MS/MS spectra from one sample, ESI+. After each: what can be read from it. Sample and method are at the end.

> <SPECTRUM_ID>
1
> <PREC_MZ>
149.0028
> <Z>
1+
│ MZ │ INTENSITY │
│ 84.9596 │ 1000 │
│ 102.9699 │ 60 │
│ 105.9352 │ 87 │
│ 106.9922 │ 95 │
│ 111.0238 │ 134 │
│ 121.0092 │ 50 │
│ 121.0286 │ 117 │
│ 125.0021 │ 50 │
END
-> Probably not a sample metabolite as such: calcium adduct ion, CaC5H5N2O+. Estimated probability 0.62. Eluted at 161 s.

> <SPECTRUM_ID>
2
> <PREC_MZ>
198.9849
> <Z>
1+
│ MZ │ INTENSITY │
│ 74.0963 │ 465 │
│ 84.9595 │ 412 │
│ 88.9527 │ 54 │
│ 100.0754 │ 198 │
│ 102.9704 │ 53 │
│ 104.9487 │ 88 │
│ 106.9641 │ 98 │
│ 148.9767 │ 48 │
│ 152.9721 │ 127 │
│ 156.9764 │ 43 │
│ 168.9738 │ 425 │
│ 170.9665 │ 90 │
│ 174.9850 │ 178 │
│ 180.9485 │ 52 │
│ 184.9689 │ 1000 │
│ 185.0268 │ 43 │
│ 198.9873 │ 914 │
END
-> Reads as inorganic or metal-containing ion. Estimated probability 0.80. Eluted at 161 s.

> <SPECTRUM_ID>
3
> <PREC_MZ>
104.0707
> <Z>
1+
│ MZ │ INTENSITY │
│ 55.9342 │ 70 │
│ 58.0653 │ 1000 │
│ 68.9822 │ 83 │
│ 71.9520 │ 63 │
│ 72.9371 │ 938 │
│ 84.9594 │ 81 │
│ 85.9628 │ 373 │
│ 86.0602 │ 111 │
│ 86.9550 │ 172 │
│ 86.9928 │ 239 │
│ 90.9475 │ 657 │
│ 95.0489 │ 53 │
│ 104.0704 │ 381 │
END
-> [M+H]+ of C4H9NO2; best candidate, uncertain: 2-aminobutyric acid, CCC(N)C(=O)O. Much of the strong signal is not assigned to this ion. Eluted at 161 s.

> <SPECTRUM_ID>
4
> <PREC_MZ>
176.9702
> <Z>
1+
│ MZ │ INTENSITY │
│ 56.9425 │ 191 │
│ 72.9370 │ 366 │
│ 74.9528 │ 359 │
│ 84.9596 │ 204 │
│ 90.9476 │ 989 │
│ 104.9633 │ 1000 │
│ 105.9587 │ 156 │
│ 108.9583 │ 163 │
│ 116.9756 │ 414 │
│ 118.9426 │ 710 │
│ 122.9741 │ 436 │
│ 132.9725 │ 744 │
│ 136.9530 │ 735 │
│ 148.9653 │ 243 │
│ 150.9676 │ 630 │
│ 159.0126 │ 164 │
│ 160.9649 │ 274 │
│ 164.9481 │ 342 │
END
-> Reads as inorganic or metal-containing ion. Estimated probability 0.80. Eluted at 162 s.

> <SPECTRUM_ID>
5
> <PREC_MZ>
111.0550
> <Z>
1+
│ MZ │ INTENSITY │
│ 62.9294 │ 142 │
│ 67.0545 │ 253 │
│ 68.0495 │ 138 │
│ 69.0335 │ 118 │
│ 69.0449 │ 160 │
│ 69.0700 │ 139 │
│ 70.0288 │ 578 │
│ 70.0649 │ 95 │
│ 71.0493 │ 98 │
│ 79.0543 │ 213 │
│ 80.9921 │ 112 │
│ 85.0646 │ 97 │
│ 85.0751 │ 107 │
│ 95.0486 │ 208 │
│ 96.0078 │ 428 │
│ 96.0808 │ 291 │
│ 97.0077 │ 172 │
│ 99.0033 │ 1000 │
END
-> Losses from the precursor: C2H2O to 69.0449, HNCO to 68.0495. No confident formula. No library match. Eluted at 164 s.

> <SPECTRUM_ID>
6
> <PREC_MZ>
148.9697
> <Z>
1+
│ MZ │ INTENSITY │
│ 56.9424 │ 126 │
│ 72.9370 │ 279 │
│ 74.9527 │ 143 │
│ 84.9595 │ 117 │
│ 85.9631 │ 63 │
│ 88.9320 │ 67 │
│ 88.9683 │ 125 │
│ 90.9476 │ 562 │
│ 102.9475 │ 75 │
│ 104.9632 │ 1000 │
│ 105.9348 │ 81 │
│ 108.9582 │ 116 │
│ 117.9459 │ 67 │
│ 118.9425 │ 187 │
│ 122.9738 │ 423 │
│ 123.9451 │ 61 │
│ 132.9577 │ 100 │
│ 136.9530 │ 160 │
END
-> Reads as inorganic or metal-containing ion. Estimated probability 0.80. Eluted at 165 s.

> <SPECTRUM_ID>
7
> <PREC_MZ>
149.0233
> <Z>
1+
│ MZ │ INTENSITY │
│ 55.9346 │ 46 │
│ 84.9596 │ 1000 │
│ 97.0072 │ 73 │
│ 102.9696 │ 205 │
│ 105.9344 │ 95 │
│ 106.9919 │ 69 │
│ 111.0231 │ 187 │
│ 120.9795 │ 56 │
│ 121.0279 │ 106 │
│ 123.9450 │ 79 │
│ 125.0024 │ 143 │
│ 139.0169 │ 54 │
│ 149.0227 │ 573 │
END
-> Reads as inorganic or metal-containing ion. A better scan would help confirm this. Estimated probability 0.78. Eluted at 161 s.

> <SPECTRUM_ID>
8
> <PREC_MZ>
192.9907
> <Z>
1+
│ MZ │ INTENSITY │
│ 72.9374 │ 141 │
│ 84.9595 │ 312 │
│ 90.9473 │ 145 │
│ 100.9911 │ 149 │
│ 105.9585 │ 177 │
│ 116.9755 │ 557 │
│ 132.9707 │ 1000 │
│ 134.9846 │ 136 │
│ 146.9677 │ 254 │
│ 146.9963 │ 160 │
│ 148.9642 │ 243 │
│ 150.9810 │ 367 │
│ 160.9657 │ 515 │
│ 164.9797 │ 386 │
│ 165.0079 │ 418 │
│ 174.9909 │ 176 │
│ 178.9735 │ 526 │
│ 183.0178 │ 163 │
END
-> Reads as inorganic or metal-containing ion. Estimated probability 0.80. Eluted at 163 s.

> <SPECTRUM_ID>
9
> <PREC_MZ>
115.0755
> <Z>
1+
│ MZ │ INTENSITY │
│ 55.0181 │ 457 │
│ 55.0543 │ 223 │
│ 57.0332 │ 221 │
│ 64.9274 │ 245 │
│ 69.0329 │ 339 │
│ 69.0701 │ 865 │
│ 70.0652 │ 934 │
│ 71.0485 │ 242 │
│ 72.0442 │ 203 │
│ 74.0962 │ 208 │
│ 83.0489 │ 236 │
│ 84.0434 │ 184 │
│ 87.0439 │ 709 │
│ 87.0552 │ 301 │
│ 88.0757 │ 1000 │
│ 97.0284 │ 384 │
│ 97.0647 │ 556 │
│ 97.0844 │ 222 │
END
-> Losses from the precursor: H2O to 97.0647, C2H4 to 87.0439, CH2O2 to 69.0701, C2H6O to 69.0329. No confident formula. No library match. Eluted at 164 s.

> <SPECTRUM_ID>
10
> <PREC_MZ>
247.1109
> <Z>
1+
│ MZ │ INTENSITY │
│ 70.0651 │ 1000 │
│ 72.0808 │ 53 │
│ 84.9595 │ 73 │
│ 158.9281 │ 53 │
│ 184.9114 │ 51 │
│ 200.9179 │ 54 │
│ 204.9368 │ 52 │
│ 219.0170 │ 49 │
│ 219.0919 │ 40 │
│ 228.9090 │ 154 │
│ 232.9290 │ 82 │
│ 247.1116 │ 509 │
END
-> Ion C10H19N2O3S+, likely [M+H]+ of C10H18N2O3S; structure open. Estimated probability 0.86. Eluted at 165 s.
Assigned peaks: 70.0651 C4H8N+ loss of C6H11NO3S; 72.0808 C4H10N+ loss of C6H9NO3S; 247.1116 C10H19N2O3S+ precursor
Ranked candidates for C10H18N2O3S [M+H]+: Prolyl-Methionine, CSCCC(NC(=O)C1CCCN1)C(=O)O, p=0.21; none of these, p=0.79

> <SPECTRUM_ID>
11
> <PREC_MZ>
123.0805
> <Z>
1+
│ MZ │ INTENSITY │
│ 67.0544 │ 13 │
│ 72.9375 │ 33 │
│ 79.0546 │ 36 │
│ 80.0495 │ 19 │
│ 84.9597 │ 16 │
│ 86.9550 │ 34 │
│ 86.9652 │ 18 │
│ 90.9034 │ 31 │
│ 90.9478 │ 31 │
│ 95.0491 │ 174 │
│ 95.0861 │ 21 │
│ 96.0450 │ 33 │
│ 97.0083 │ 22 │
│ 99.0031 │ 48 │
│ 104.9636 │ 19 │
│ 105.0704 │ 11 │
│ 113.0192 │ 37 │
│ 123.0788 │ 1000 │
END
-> Losses from the precursor: CO to 95.0861, C2H4 to 95.0491. Tentative formulas, best first: C8H11O+, score 0.42. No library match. Eluted at 161 s.

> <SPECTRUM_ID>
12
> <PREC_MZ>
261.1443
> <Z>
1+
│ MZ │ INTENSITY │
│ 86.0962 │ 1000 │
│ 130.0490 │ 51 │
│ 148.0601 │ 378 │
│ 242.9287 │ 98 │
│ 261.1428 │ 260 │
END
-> [M+H]+ of C11H20N2O5; probably Leu-Glu, CC(C)CC(N)C(=O)NC(CCC(=O)O)C(=O)O or a near isomer. Class: Carboxylic acids and derivatives. Estimated probability 0.87. Eluted at 165 s.
Assigned peaks: 86.0962 C5H12N+ loss of C6H9NO5; 130.0490 C5H8NO3+ loss of C6H13NO2; 148.0601 C5H10NO4+ loss of C6H11NO; 261.1428 C11H21N2O5+ precursor
Ranked candidates for C11H20N2O5 [M+H]+: Leu-Glu, CC(C)CC(N)C(=O)NC(CCC(=O)O)C(=O)O, p=0.87; none of these, p=0.13

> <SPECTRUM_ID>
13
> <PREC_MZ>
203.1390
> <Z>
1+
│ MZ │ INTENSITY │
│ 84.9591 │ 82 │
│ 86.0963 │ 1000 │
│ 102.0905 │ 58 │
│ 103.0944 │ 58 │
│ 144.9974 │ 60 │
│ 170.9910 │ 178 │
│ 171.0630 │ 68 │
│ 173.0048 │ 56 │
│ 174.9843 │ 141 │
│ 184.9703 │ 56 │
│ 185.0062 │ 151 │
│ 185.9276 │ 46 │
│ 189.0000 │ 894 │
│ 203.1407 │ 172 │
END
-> Ion formula probably C9H19N2O3+. Eluted at 164 s.

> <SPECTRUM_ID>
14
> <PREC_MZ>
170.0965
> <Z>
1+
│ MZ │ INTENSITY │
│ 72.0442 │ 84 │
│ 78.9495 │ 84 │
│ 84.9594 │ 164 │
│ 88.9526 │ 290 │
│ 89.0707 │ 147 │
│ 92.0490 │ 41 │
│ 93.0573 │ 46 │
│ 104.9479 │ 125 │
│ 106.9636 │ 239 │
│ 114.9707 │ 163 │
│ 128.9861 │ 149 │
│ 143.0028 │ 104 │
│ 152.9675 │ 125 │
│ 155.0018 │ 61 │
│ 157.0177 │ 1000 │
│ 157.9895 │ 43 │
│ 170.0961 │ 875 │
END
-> Ion formula probably C12H12N+. Much of the strong signal is not assigned to this ion. Eluted at 163 s.

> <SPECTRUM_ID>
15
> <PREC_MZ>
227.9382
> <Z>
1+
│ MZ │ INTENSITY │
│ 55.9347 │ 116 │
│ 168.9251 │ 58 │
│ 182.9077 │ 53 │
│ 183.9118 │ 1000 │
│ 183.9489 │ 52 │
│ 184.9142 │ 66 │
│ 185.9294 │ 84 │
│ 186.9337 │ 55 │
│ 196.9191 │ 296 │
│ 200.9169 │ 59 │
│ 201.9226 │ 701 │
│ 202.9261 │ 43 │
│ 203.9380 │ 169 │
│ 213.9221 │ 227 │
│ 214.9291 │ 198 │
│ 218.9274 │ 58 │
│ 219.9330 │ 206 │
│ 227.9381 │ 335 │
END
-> Reads as inorganic or metal-containing ion. Estimated probability 0.80. Eluted at 164 s.

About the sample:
Species: Mus musculus
Mass spectrometer: Q Exactive HF
Sample: material: pancreatic islets
Dataset: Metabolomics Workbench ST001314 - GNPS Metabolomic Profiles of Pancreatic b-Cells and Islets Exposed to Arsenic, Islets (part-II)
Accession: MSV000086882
